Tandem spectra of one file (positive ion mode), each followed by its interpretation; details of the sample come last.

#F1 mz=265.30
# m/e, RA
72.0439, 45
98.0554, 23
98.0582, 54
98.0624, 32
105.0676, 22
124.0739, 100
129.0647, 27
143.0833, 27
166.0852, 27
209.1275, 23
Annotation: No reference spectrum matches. Formula: undetermined. tR 734 s.

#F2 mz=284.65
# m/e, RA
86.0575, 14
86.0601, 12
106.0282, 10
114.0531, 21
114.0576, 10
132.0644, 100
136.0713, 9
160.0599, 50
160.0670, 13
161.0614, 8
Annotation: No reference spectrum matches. Formula: undetermined. tR 734 s.

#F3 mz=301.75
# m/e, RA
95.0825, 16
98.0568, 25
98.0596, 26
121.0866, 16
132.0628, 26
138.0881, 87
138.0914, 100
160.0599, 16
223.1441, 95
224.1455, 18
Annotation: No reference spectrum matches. Formula: undetermined. tR 734 s.

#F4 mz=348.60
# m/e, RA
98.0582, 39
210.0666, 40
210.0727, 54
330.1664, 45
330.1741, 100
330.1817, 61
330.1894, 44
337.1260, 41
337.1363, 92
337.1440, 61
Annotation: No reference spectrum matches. Formula: undetermined. tR 734 s.

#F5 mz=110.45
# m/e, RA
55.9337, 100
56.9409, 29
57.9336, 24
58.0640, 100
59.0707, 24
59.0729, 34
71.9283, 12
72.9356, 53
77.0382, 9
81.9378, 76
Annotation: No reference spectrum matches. Formula: undetermined. tR 734 s.

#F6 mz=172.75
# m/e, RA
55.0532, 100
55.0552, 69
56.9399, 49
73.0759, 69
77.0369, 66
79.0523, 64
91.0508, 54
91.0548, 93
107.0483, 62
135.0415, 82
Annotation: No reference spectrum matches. Formula: undetermined. tR 734 s.

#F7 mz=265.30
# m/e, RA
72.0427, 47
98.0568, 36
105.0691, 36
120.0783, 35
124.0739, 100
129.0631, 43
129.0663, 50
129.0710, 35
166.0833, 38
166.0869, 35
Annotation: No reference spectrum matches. Formula: undetermined. tR 734 s.

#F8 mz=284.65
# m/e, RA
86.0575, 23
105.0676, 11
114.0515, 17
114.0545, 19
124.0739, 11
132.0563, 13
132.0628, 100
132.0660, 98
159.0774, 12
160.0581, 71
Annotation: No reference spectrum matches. Formula: undetermined. tR 734 s.

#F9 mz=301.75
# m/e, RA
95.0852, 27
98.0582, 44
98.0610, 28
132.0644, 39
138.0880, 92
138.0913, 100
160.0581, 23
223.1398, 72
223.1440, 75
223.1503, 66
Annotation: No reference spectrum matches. Formula: undetermined. Small ions: 95.0852 C7H11+. tR 734 s.

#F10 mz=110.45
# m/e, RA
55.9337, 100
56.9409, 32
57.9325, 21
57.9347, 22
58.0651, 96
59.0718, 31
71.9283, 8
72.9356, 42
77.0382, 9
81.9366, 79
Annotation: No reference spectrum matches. Formula: undetermined. tR 735 s.

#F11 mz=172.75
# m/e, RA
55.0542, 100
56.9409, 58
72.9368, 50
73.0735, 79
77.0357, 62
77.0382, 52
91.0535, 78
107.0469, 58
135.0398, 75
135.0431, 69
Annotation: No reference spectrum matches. Formula: undetermined. tR 735 s.

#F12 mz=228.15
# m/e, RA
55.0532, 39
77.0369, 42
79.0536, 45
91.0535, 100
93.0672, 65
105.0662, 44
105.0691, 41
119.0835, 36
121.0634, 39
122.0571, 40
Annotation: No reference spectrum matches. Formula: undetermined. tR 735 s.

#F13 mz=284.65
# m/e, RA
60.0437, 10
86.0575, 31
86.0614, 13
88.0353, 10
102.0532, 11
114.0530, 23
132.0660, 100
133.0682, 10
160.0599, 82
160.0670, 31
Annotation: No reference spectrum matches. Formula: undetermined. tR 735 s.

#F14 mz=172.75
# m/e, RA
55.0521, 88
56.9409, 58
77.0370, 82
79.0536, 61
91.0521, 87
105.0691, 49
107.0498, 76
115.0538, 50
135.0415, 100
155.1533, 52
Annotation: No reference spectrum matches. Formula: undetermined. tR 736 s.

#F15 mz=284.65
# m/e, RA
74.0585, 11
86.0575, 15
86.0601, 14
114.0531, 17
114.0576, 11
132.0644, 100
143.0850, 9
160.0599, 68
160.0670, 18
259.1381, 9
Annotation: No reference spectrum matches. Formula: undetermined. tR 736 s.

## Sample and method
Organism listed for the study: Water
Preparation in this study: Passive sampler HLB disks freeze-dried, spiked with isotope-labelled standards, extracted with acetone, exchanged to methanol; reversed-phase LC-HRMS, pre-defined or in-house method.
Method: in-house method, reversed-phase LC-HRMS
Material: drinking water passive sampler extract
Accession: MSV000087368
